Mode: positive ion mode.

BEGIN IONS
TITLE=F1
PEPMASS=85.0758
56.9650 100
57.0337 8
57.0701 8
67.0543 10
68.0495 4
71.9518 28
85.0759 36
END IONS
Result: Ion formula probably C4H9N2+. Retention time: 2.5 min.

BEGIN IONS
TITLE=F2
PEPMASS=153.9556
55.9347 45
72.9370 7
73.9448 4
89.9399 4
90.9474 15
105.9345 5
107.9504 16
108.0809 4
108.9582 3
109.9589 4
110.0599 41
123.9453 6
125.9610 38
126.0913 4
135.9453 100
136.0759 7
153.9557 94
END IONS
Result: Likely inorganic or metal-containing ion. (p = 0.80). Retention time: 2.5 min.

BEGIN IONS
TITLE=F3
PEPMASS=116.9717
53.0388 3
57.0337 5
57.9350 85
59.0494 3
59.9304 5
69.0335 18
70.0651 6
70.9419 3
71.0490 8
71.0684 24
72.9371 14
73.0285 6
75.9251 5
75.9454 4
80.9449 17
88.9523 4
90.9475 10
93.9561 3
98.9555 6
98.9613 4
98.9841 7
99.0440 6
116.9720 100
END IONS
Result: Likely inorganic or metal-containing ion. A better scan would help confirm this. (p = 0.78). Retention time: 2.5 min.

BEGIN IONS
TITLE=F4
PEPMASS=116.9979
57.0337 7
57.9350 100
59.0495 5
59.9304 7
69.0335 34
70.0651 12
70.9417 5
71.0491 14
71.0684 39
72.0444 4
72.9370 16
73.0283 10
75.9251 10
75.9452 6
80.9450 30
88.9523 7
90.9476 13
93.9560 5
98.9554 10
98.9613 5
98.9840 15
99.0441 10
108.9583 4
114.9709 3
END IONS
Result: Not annotated. Retention time: 2.6 min.

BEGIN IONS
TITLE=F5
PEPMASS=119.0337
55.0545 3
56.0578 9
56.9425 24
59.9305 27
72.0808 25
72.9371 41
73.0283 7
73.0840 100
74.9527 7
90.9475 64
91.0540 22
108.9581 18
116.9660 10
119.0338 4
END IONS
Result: Ion C4H7O4+, likely [M+H]+ of C4H6O4; structure open. Some main peaks are unassigned, so the spectrum may be mixed. Retention time: 2.6 min.

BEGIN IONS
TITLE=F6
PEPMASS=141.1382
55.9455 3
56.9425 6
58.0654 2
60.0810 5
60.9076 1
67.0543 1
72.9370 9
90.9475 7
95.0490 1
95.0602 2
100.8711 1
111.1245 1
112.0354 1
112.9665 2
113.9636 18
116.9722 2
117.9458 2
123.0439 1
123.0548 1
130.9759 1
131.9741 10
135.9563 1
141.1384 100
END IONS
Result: The ion is C8H17N2+. This ion alone may not settle the call. Retention time: 2.5 min.

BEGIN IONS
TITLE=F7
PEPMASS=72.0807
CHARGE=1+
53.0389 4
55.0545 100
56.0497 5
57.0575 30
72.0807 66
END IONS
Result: The ion is C4H10N+. (p = 1.00). Retention time: 2.6 min.
Annotated peaks: m/z 55.0545 C4H7+ | m/z 56.0497 C3H6N+ | m/z 72.0807 C4H10N+ (precursor)

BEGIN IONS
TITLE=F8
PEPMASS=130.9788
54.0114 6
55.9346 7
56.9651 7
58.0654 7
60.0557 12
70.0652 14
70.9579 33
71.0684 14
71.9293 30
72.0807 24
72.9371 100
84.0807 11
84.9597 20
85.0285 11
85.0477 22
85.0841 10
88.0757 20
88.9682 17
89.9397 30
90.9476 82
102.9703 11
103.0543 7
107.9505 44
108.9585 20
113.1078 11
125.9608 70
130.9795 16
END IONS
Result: Likely inorganic or metal-containing ion. (p = 0.80). Retention time: 2.6 min.

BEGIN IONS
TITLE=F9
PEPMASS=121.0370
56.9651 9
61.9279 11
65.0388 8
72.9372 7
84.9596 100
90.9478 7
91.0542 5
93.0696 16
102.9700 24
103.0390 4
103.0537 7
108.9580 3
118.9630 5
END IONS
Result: The ion is C4H6N2NaO+. This ion alone may not settle the call. Some main peaks are unassigned, so the spectrum may be mixed. Retention time: 2.6 min.

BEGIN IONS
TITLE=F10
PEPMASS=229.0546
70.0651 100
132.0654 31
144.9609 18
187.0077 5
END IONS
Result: No confident match or formula. Retention time: 2.5 min.

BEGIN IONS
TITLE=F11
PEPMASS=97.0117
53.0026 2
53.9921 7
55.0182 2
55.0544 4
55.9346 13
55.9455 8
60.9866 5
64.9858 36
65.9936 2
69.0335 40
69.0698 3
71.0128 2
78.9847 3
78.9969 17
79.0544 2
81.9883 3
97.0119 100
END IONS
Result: Precursor loses CH4O to 64.9858. Retention time: 2.6 min.

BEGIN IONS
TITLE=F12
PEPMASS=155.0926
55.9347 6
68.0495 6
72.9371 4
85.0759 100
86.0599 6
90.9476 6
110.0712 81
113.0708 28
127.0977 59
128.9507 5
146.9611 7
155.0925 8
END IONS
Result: Ion C6H11N4O+, likely [M+H]+ of C6H10N4O; structure open. (p = 0.73). Retention time: 2.6 min.
Annotated peaks: m/z 68.0495 C4H6N+ | m/z 85.0759 C4H9N2+ | m/z 86.0599 C4H8NO+ | m/z 110.0712 C5H8N3+ | m/z 113.0708 C5H9N2O+ | m/z 127.0977 C5H11N4+ | m/z 155.0925 C6H11N4O+ (precursor)

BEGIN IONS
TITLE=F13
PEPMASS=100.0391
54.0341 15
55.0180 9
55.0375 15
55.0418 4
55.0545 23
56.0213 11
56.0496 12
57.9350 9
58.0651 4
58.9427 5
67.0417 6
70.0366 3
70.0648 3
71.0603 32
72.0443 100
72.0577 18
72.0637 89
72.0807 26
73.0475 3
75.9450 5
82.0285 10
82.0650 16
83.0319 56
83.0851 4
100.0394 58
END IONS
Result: Ion C4H6NO2+, likely [M+H]+ of C4H5NO2; structure open. Retention time: 2.6 min.

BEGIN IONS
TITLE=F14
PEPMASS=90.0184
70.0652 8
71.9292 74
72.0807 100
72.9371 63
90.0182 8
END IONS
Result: Ion formula probably C2H4NO3+. Some main peaks are unassigned, so the spectrum may be mixed. Retention time: 2.6 min.

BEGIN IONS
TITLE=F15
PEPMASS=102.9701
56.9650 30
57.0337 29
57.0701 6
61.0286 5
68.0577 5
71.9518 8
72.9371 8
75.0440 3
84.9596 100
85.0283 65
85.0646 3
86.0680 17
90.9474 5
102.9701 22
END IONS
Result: Likely inorganic or metal-containing ion. (p = 0.80). Retention time: 2.6 min.

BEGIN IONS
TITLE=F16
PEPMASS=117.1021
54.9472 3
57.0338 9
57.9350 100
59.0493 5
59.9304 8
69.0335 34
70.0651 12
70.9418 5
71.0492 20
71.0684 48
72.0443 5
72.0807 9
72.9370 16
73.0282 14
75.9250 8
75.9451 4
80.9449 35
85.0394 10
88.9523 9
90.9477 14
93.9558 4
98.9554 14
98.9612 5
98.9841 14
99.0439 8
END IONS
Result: Ion C5H13N2O+, likely [M+H]+ of C5H12N2O; structure open. Retention time: 2.5 min.

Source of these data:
Organism: Homo sapiens
Preparation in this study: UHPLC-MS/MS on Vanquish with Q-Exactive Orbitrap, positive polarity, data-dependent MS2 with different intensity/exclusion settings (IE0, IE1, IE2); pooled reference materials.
Material: serum
Method: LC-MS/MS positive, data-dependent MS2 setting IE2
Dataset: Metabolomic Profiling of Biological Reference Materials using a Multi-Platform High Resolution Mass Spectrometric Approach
